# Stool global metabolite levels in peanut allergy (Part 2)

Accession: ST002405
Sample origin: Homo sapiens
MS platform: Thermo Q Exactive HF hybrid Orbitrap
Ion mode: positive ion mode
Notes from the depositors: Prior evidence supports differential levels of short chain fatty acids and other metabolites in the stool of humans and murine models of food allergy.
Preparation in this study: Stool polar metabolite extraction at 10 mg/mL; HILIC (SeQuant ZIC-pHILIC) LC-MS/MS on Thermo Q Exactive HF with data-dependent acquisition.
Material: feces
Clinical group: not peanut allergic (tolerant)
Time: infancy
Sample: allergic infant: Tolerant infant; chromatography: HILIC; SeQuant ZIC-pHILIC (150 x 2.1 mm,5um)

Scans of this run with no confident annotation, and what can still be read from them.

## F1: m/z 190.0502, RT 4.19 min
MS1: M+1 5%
[89.039]=61 "C7H5+"
[116.050]=154 "C8H6N+ (loss of C2H2O3)"
[162.055]=719 "C9H8NO2+ (loss of CO)"
[190.050]=999 "precursor"
Likely Kynurenic acid, O=C(O)c1cc(=O)c2ccccc2[nH]1 (C10H7NO3, [M+H]+). Estimated probability 0.81.
Structure candidates for C10H7NO3 [M+H]+, most likely first: Kynurenic acid, O=C(O)c1cc(=O)c2ccccc2[nH]1 (0.81); 8-hydroxy-2-quinolinecarboxylic acid, O=C(O)c1ccc2cccc(O)c2n1 (0.03); not listed (0.16)

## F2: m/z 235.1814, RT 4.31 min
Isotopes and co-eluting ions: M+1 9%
[58.066]=52 "C3H8N+"
[86.097]=999 "C5H12N+"
[235.181]=419 "precursor"
Best ion formula, uncertain: C14H23N2O+. Estimated probability 0.58.

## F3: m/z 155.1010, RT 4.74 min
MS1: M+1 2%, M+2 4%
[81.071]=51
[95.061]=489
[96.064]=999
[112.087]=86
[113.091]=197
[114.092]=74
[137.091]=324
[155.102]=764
Composition C7H12N3O+; not identified further. What was isolated is the M+1 isotope of that ion.

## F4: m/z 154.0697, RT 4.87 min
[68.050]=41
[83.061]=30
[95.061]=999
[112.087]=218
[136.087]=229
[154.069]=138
No confident match or formula. The spectrum may be mixed.

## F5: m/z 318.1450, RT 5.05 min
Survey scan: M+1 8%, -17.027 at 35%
[108.045]=42 "C6H6NO+"
[154.065]=37
[172.076]=97 "C11H10NO+"
[182.060]=63 "C12H8NO+"
[200.071]=72 "C12H10NO2+"
[259.108]=205 "C14H15N2O3+ (loss of C2H5NO)"
[283.107]=54
[300.365]=34
[301.119]=999 "C16H17N2O4+ (loss of NH3)"
Tentatively CC(=O)Nc1ccc(O)c(-c2cc(NC(C)=O)ccc2O)c1 (C16H16N2O4, [M+NH4]+). Estimated probability 0.57.
Structure candidates for C16H16N2O4 [M+NH4]+, most likely first: CC(=O)Nc1ccc(O)c(-c2cc(NC(C)=O)ccc2O)c1 (0.57); CC(=O)Nc1cc(-c2ccc(O)c(NC(C)=O)c2)ccc1O (0.08); not listed (0.35)

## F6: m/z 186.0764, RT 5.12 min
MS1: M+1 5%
[68.050]=56 "C4H6N+"
[112.076]=293 "C6H10NO+ (loss of C2H2O3)"
[140.071]=999 "C7H10NO2+ (loss of CH2O2)"
[186.076]=290 "precursor"
Likely formula C8H11NO4 ([M+H]+, ion C8H12NO4+). Estimated probability 0.87.
Structure candidates for C8H11NO4 [M+H]+, most likely first: CC(=O)CN1C(=O)CCC1C(=O)O (in silico) (0.09); 1-(2-oxopropanoyl)pyrrolidine-2-carboxylic acid, CC(=O)C(=O)N1CCCC1C(=O)O (0.05); not listed (0.86)

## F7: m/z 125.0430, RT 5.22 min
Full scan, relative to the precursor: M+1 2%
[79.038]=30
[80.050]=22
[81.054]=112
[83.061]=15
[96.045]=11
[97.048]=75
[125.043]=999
Composition C6H6NO2+; not identified further. What was isolated is the M+1 isotope of that ion.

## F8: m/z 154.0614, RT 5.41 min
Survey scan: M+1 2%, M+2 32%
[52.019]=8
[68.014]=188 "C3H2NO+ (loss of C3H6N2O)"
[68.050]=11 "C4H6N+ (loss of C2H2N2O2)"
[69.045]=33 "C3H5N2+ (loss of C3H3NO2)"
[77.936]=8
[78.989]=7
[79.038]=8
[79.054]=8
[80.050]=8
[95.025]=210 "C4H3N2O+ (loss of C2H5NO)"
[95.061]=163 "C5H7N2+ (loss of CHNO2)"
[110.071]=9 "C5H8N3+ (loss of CO2)"
[112.088]=42
[113.036]=7
[132.134]=7
[136.051]=200 "C6H6N3O+ (loss of H2O)"
[136.087]=39
[154.061]=999 "precursor"
Likely 4-amino-2-methylpyrimidine-5-carboxylic acid, Cc1ncc(C(=O)O)c(N)n1 (C6H7N3O2, [M+H]+). Estimated probability 0.70.
Structure candidates for C6H7N3O2 [M+H]+, most likely first: 4-amino-2-methylpyrimidine-5-carboxylic acid, Cc1ncc(C(=O)O)c(N)n1 (0.70); not listed (0.30)

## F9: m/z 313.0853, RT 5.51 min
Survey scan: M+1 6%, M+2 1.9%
[96.045]=131 "C5H6NO+"
[108.045]=44 "C6H6NO+"
[121.011]=76 "C7H5S+"
[130.050]=49 "C5H8NO3+"
[133.052]=61
[140.017]=619 "C6H6NOS+"
[149.006]=170 "C8H5OS+"
[162.022]=40 "C5H8NO3S+"
[166.032]=326 "C8H8NOS+"
[182.027]=192 "C8H8NO2S+"
[184.043]=62 "C8H10NO2S+"
[208.043]=999 "C10H10NO2S+"
[225.069]=221 "C10H13N2O2S+ (loss of C3H4O3)"
[253.064]=83 "C11H13N2O3S+ (loss of C2H4O2)"
[254.048]=45 "C11H12NO4S+ (loss of C2H5NO)"
[271.075]=317 "C11H15N2O4S+ (loss of C2H2O)"
[295.075]=189 "C13H15N2O4S+ (loss of H2O)"
[313.086]=502 "precursor"
Likely Acetaminophen mercapturate, CC(=O)Nc1ccc(O)c(SCC(NC(C)=O)C(=O)O)c1 (C13H16N2O5S, [M+H]+). Estimated probability 0.74.
Structure candidates for C13H16N2O5S [M+H]+, most likely first: Acetaminophen mercapturate, CC(=O)Nc1ccc(O)c(SCC(NC(C)=O)C(=O)O)c1 (0.74); not listed (0.26)

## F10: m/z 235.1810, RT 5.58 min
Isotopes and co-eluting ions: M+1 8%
[58.066]=56 "C3H8N+"
[86.097]=999 "C5H12N+"
[235.181]=503 "precursor"
Likely formula C14H22N2O ([M+H]+, ion C14H23N2O+). Estimated probability 0.80.
Structure candidates for C14H22N2O [M+H]+, most likely first: 2-(diethylamino)-N-(2-phenylethyl)acetamide, CCN(CC)CC(=O)NCCc1ccccc1 (0.10); not listed (0.90)

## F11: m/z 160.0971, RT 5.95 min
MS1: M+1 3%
[56.050]=32
[100.076]=999 "C5H10NO+ (loss of C2H4O2)"
Likely C2:0 N-Acyl 5-aminovaleric acid, CC(=O)NCCCCC(=O)O (C7H13NO3, [M+H]+). Estimated probability 0.82.
Structure candidates for C7H13NO3 [M+H]+, most likely first: C2:0 N-Acyl 5-aminovaleric acid, CC(=O)NCCCCC(=O)O (0.82); not listed (0.18)

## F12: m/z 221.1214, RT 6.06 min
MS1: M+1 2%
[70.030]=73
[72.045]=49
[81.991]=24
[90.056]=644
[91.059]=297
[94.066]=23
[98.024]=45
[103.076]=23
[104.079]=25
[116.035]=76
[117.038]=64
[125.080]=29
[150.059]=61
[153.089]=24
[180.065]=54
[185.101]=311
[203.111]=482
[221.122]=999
Composition C9H18NO5+; not identified further. What was isolated is the M+1 isotope of that ion.

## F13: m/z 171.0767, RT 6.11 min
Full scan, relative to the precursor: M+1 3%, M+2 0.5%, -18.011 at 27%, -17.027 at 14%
[72.045]=41 "C3H6NO+ (loss of C4H5NO2)"
[81.045]=50 "C4H5N2+ (loss of C3H6O3)"
[89.071]=45 "C3H9N2O+ (loss of C4H2O2)"
[96.069]=301
[97.077]=228 "C5H9N2+ (loss of C2H2O3)"
[108.081]=34
[125.071]=895 "C6H9N2O+ (loss of CH2O2)"
[125.107]=108
[171.076]=999 "precursor"
Tentatively 1-methyl-5-imidazolelactic acid, Cn1cncc1CC(O)C(=O)O (C7H10N2O3, [M+H]+). Likely class: Azoles. Estimated probability 0.55.
Structure candidates for C7H10N2O3 [M+H]+, most likely first: 1-methyl-5-imidazolelactic acid, Cn1cncc1CC(O)C(=O)O (0.55); 2-hydroxy-3-(1-methylimidazol-4-yl)propanoic acid, Cn1cnc(CC(O)C(=O)O)c1 (0.07); not listed (0.38)

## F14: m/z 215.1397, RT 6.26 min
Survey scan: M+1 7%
[70.066]=999 "C4H8N+"
[72.082]=147 "C4H10N+"
[116.071]=222 "C5H10NO2+ (loss of C5H9NO)"
[169.076]=51
[215.139]=475 "precursor"
Likely H-Pro-Val-OH, CC(C)C(NC(=O)C1CCCN1)C(=O)O or a close isomer (C10H18N2O3, [M+H]+). Likely class: Carboxylic acids and derivatives. Estimated probability 0.76.
Structure candidates for C10H18N2O3 [M+H]+, most likely first: H-Pro-Val-OH, CC(C)C(NC(=O)C1CCCN1)C(=O)O (0.76); not listed (0.24)

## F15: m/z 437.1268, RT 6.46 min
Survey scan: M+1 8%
[115.037]=5 "C3H8NaO3+"
[229.032]=6 "C7H10NaO7+"
[271.043]=7 "C9H12NaO8+"
[300.317]=7
[303.069]=29 "C10H16NaO9+"
[317.085]=20 "C11H18NaO9+"
[363.090]=71 "C12H20NaO11+ (loss of C3H6O2)"
[437.127]=999 "precursor"
Likely formula C15H26O13 ([M+Na]+, ion C15H26NaO13+). Estimated probability 0.73.
Structure candidates for C15H26O13 [M+Na]+, most likely first: O=C(CC(O)(CC(=O)OCC(O)CO)C(=O)OCC(O)CO)OCC(O)CO (0.45); not listed (0.55)

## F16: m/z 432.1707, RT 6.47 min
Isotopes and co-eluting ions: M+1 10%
[57.034]=150 "C3H5O+"
[68.998]=158 "C3HO2+"
[75.045]=40
[87.009]=35
[103.040]=55 "C4H7O3+"
[111.008]=65 "C5H3O3+"
[129.019]=33
[143.034]=48 "C6H7O4+"
[185.045]=51 "C8H9O5+"
[213.040]=94 "C9H9O6+"
[287.076]=130 "C12H15O8+"
[305.087]=59 "C12H17O9+"
[379.124]=396 "C15H23O11+ (loss of 2 H2O + NH3)"
[397.134]=999 "C15H25O12+ (loss of H2O + NH3)"
[432.174]=32 "precursor"
Tentatively O=C(CC(O)(CC(=O)OCC(O)CO)C(=O)OCC(O)CO)OCC(O)CO (C15H26O13, [M+NH4]+). Estimated probability 0.68.
Structure candidates for C15H26O13 [M+NH4]+, most likely first: O=C(CC(O)(CC(=O)OCC(O)CO)C(=O)OCC(O)CO)OCC(O)CO (0.68); not listed (0.32)

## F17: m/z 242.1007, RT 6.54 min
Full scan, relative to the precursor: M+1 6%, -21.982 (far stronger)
[77.936]=10
[83.061]=16
[85.050]=12
[85.056]=7
[85.065]=12 "C5H9O+"
[97.948]=8
[97.967]=8
[107.864]=15
[112.038]=40 "C3H7NNaO2+"
[134.060]=36 "C8H8NO+"
[152.072]=25 "C8H10NO2+ (loss of CH7NaO3)"
[153.052]=19 "C6H10NaO3+ (loss of C3H7NO2)"
[159.046]=8
[196.097]=52
[224.090]=43 "C9H15NNaO4+ (loss of H2O)"
[242.101]=999 "precursor"
Composition C9H17NNaO5+; not identified further. Likely class: Carboxylic acids and derivatives. Estimated probability 0.92.

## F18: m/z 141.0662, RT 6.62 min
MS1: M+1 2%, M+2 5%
[95.061]=999 "C5H7N2+ (loss of CH2O2)"
[141.066]=269 "precursor"
Likely formula C6H8N2O2 ([M+H]+, ion C6H9N2O2+). Estimated probability 0.89.
Structure candidates for C6H8N2O2 [M+H]+, most likely first: Methylimidazoleacetic acid, Cn1cnc(CC(=O)O)c1 (0.38); [(1S)-1-(1H-imidazol-5-yl)ethyl] formate, CC(OC=O)c1cnc[nH]1 (0.04); not listed (0.58)

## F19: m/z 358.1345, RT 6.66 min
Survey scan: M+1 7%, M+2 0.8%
[57.034]=158 "C3H5O+"
[68.998]=221 "C3HO2+"
[75.045]=57 "C3H7O2+"
[87.008]=32
[111.008]=178 "C5H3O3+"
[117.055]=39
[139.003]=96
[143.034]=79 "C6H7O4+"
[185.045]=45 "C8H9O5+"
[189.039]=46 "C7H9O6+"
[213.039]=146 "C9H9O6+"
[231.051]=37
[277.092]=78 "C11H17O8+ (loss of CH7NO3)"
[287.076]=824 "C12H15O8+ (loss of H9NO3)"
[305.087]=507 "C12H17O9+ (loss of 2 H2O + NH3)"
[323.097]=999 "C12H19O10+ (loss of H2O + NH3)"
Tentatively O=C(CC(O)(CC(=O)OCC(O)CO)C(=O)O)OCC(O)CO or a related isomer (C12H20O11, [M+NH4]+). Estimated probability 0.52.
Structure candidates for C12H20O11 [M+NH4]+, most likely first: O=C(CC(O)(CC(=O)OCC(O)CO)C(=O)O)OCC(O)CO (0.33); O=C(O)CC(O)(CC(=O)OCC(O)CO)C(=O)OCC(O)CO (0.12); not listed (0.55)

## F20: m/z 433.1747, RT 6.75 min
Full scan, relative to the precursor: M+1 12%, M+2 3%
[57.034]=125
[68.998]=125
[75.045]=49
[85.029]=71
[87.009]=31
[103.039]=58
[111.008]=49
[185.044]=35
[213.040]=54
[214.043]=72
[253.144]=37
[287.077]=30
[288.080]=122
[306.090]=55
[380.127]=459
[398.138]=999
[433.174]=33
Best ion formula, uncertain: C15H30NO13+. What was isolated is the M+1 isotope of that ion.

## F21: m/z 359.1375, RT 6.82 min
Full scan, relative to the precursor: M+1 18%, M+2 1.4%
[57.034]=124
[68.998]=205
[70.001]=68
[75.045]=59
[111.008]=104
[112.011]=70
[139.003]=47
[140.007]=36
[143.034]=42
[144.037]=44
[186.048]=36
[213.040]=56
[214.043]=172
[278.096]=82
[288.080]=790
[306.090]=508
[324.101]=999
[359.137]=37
Best ion formula, uncertain: C12H24NO11+. What was isolated is the M+1 isotope of that ion.

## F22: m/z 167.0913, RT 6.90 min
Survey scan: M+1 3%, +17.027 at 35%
[57.034]=908 "C3H5O+"
[75.045]=999 "C3H7O2+ (loss of C3H8O3)"
[87.045]=108 "C4H7O2+ (loss of C2H8O3)"
[93.055]=384 "C3H9O3+ (loss of C3H6O2)"
[101.060]=54 "C5H9O2+ (loss of CH6O3)"
[104.058]=98
[119.071]=105 "C5H11O3+ (loss of CH4O2)"
[120.081]=86
[121.085]=599
[131.070]=89 "C6H11O3+ (loss of 2 H2O)"
[149.081]=75 "C6H13O4+ (loss of H2O)"
[150.027]=45
[167.091]=214 "precursor"
Likely Diglycerol, OCC(O)COCC(O)CO (C6H14O5, [M+H]+). Estimated probability 0.72.
Structure candidates for C6H14O5 [M+H]+, most likely first: Diglycerol, OCC(O)COCC(O)CO (0.72); not listed (0.28)

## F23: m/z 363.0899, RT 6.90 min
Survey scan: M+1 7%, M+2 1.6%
[115.037]=19 "C3H8NaO3+"
[199.058]=18 "C7H12NaO5+"
[229.032]=59 "C7H10NaO7+"
[271.042]=56 "C9H12NaO8+ (loss of C3H8O3)"
[289.053]=19 "C9H14NaO9+ (loss of C3H6O2)"
[300.365]=8
[317.085]=70 "C11H18NaO9+ (loss of CH2O2)"
[327.069]=23
[363.090]=999 "precursor"
Best ion formula, uncertain: C12H20NaO11+. Estimated probability 0.63.

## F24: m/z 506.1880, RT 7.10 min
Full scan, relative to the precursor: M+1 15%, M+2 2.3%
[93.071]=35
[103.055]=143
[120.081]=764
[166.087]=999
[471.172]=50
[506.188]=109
By mass alone: 120.081 C8H10N+, 103.055 C8H7+. Commonly read as 120.081 (phenylalanine immonium), though other structures fit.

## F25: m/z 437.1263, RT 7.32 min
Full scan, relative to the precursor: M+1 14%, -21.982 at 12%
[131.958]=7
[189.074]=64 "C6H14NaO5+"
[231.082]=5
[300.318]=15
[303.069]=29 "C10H16NaO9+"
[345.079]=51
[363.092]=5
[391.121]=109 "C14H24NaO11+ (loss of CH2O2)"
[401.105]=13
[437.127]=999 "precursor"
Likely formula C15H26O13 ([M+Na]+, ion C15H26NaO13+). Estimated probability 0.79.
